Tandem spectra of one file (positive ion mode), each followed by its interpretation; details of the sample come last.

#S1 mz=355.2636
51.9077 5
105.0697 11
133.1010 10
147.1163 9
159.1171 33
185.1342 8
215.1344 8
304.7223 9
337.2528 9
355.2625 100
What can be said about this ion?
Ion formula C24H35O2+; adduct and structure open. Likely class: Steroids and steroid derivatives. This scan alone may not settle the call. Retention 280 s.
Chance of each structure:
- C=CC=C1CCC2C3CC=C4CC(OC(C)=O)CCC4(C)C3CCC12C as [M+H]+ (0.10)
- C=C(C)C1=CCC2C3CC=C4CC(OC(C)=O)CCC4(C)C3CCC12C as [M+H]+ (0.03)
- 3alpha,12beta-Dihydroxy-5beta-chol-9(11)-en-24-oic Acid, CC(CCC(=O)O)C1CCC2C3CCC4CC(O)CCC4(C)C3=CC(O)C12C as [M+H-2H2O]+ (0.03)
- not listed (0.84)
Fragment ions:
- 355.2625: precursor
- 337.2528: C24H33O+
- 159.1171: C12H15+
- 147.1163: C11H15+
- 133.1010: C10H13+
- 105.0697: C8H9+

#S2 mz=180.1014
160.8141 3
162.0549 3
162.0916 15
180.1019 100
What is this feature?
C10H14NO2+; most likely C10H13NO2 as [M+H]+. No structure assigned. Retention 32 s.
Fragment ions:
- 180.1019: precursor
- 162.0916: C10H12NO+

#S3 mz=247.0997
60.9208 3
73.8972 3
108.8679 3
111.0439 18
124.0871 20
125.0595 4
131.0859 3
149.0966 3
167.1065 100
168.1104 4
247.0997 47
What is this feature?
Tentative composition C11H19O4S+. Retention 214 s.
Fragment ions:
- 247.0997: precursor
- 167.1065: C10H15O2+
- 111.0439: C6H7O2+

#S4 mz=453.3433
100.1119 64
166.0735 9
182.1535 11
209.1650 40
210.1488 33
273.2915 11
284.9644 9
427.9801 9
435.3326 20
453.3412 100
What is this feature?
Tentative composition C24H45N4O4+. Retention 181 s.
Fragment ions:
- 453.3412: precursor
- 435.3326: C24H43N4O3+
- 210.1488: C12H20NO2+
- 209.1650: C12H21N2O+
- 182.1535: C11H20NO+
- 166.0735: C8H10N2O2+•
- 100.1119: C6H14N+

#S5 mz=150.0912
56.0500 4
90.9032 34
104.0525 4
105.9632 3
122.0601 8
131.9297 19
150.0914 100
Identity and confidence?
Precursor loses C2H4 to 122.0601. Low-mass fragments fit 122.0601 C7H8NO+. No confident formula. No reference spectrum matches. Retention 27 s.

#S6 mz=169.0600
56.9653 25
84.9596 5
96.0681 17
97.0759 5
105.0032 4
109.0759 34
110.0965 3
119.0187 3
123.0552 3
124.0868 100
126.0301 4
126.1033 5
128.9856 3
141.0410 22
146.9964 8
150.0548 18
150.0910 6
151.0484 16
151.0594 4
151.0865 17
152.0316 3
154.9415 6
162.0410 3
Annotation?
Precursor loses H2O to 151.0484. Low-mass fragments fit 109.0759 C6H9N2+. No confident formula. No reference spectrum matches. Retention 22 s.

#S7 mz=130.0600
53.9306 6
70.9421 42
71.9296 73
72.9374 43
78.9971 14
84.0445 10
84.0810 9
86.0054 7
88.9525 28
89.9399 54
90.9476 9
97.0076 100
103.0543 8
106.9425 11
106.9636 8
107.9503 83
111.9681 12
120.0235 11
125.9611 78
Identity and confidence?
Low-mass fragments fit 84.0445 C4H6NO+. No confident formula. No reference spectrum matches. Retention 53 s.

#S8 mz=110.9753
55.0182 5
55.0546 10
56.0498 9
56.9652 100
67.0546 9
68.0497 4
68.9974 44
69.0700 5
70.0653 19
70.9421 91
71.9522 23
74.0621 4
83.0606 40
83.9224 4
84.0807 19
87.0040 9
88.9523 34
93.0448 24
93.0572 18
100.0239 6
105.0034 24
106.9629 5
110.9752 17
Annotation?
Likely inorganic or metal-containing ion. Retention 27 s.

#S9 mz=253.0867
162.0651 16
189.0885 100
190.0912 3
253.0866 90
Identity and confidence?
No confident formula. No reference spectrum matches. Retention 187 s.

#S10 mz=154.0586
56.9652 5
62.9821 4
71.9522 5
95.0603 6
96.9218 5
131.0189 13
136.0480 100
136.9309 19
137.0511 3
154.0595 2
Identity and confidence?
Tentative composition C4H9N3NaO2+. The call may need more than this one scan. Retention 18 s.
Chance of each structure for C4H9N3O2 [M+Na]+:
- Creatine, CN(CC(=O)O)C(=N)N (0.16)
- 2-carbamimidamidopropanoic acid, CC(NC(=N)N)C(=O)O (0.04)
- not listed (0.80)
Fragment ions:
- 154.0595: precursor
- 136.0480: C4H7N3NaO+

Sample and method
Organism: Mus musculus
Mass spectrometer: Q Exactive
Method: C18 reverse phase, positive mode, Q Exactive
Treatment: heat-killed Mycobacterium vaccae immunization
Social defeat: yes
Setting: normal light:dark cycle
Strain: C57BL/6N
Time: day 64
Material: blood plasma
Latitude and longitude as deposited: 40.10 N, 107.25 W
Dataset: ONR Primary - plasma
Tags: GNPS, sleep, metabolomics
